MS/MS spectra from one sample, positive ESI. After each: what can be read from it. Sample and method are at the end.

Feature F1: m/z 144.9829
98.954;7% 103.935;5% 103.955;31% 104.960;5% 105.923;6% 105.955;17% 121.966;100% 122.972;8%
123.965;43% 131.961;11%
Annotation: Likely inorganic or metal-containing ion. Retention 9.7 min.

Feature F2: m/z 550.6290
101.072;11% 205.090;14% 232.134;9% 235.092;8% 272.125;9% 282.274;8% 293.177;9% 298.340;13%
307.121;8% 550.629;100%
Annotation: Tentative composition C38H80N+. Retention 9.4 min.

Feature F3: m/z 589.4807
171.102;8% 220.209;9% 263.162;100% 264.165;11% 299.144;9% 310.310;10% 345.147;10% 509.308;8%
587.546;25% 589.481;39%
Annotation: By mass alone: 171.102 C9H15O3+. Retention 9.1 min.

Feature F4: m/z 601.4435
123.046;7% 195.972;8% 227.127;11%(C12H19O4+) 317.174;100%(C19H25O4+) 318.176;20% 319.178;7% 345.193;6% 411.360;12%(C29H47O+)
567.471;8% 601.447;34%(C37H61O6+ (precursor))
Annotation: Tentative composition C37H61O6+. This scan alone may not settle the call. Retention 9.0 min.

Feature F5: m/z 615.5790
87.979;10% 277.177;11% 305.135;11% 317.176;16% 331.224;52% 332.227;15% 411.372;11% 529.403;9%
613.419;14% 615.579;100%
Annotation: Composition C38H76N2NaO2+; not identified further. This ion alone may not settle the call. Retention 8.9 min.

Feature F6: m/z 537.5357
233.118;7% 254.247;8%(C16H32NO+) 281.293;14% 282.280;100%(C18H36NO+) 283.286;26% 284.282;8% 299.304;21%(C18H39N2O+) 300.309;11%
535.229;8% 535.395;8%
Annotation: Tentative composition C34H69N2O2+. This scan alone may not settle the call. Retention 8.6 min.
Structure candidates for C34H68N2O2 [M+H]+, most likely first: N-[2-(hexadecanoylamino)ethyl]hexadecanamide, CCCCCCCCCCCCCCCC(=O)NCCNC(=O)CCCCCCCCCCCCCCC (0.25) | 2-hexyl-N-[2-(2-hexyldecanoylamino)ethyl]decanamide, CCCCCCCCC(CCCCCC)C(=O)NCCNC(=O)C(CCCCCC)CCCCCCCC (0.03) | something else (0.72)

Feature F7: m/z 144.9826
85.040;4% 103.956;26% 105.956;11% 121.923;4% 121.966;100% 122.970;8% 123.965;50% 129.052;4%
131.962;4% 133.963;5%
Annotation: Likely inorganic or metal-containing ion. Retention 9.1 min.

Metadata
Organism: Homo sapiens
MS platform: maXis
Preparation in this study: Skin sampled with 50% ethanol-soaked cotton swabs, extracted with 100% methanol, internal standards sulfamethizole and sulfachloropyridazine; reverse-phase C18 LC-MS, ESI positive, maXis Impact HD.
This injection: clinical group: transplant recipients, chronic illness; side: Right; time: clinic visit; treatment: immunosuppressant therapy after organ transplant; method: reverse phase C18, ESI positive, maXis Impact HD; material: axilla skin swab; extract: methanol 100%
Title: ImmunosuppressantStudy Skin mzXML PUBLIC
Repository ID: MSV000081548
